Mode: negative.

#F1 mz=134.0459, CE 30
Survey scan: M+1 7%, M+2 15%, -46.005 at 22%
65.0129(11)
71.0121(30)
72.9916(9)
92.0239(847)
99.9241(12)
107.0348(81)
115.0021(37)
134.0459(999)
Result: Ion formula probably C5H4N5-. This spectrum alone may not be enough to confirm it. Confidence 0.51. Elutes at 5.7 min.
Peaks: 134.0459 precursor; 107.0348 C4H3N4-; 92.0239 C4H2N3-

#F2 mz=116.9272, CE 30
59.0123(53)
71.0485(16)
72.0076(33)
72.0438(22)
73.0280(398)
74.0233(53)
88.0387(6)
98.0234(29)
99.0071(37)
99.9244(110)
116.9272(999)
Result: Unknown. Elutes at 5.7 min.

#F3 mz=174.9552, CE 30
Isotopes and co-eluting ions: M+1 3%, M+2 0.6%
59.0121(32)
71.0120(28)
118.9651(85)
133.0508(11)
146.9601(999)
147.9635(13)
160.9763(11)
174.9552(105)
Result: Reads as inorganic or metal-containing ion. Confidence 0.80. Elutes at 5.7 min.

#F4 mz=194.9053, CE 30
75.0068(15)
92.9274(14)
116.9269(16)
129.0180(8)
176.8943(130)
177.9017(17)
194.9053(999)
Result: Reads as inorganic or metal-containing ion. Confidence 0.80. Elutes at 5.7 min.

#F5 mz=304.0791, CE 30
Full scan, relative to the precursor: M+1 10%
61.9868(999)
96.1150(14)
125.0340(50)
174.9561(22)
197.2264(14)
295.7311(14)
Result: Ion formula probably C13H15NNaO6-. Class: Carboxylic acids and derivatives. Another ion of the same compound would help confirm this. Confidence 0.89. Elutes at 5.7 min.

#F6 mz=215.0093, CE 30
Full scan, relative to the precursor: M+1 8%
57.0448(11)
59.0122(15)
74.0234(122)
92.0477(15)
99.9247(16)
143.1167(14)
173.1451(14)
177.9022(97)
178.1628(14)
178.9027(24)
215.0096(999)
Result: Reads as inorganic or metal-containing ion. This scan alone may not settle the call. Confidence 0.78. Elutes at 5.7 min.

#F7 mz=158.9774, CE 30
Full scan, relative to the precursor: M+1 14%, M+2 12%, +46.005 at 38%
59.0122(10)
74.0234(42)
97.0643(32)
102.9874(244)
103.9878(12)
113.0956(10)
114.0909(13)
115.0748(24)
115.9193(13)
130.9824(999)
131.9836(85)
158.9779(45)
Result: Probably not a sample metabolite as such: magnesium adduct ion, MgC3H3O6-. Confidence 0.86. Elutes at 5.7 min.

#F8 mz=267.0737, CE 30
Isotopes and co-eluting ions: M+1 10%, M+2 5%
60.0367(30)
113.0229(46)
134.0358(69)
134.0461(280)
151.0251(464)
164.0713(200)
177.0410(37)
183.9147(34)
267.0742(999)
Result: Formula candidates: C8H16N2O6P- (score 0.43, explains 87%); C10H11N4O5- (score 0.12, explains 87%); C15H11N2O3- (score 0.08, explains 87%). Elutes at 5.7 min.

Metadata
Source: Mus musculus
Mass spectrometer: Thermo Q Exactive Orbitrap
Strain: C57BL/6
Treatment: unilateral ischemia-reperfusion (UIR)
Time: day 21 after surgery
Method: negative mode
Material: kidney
Data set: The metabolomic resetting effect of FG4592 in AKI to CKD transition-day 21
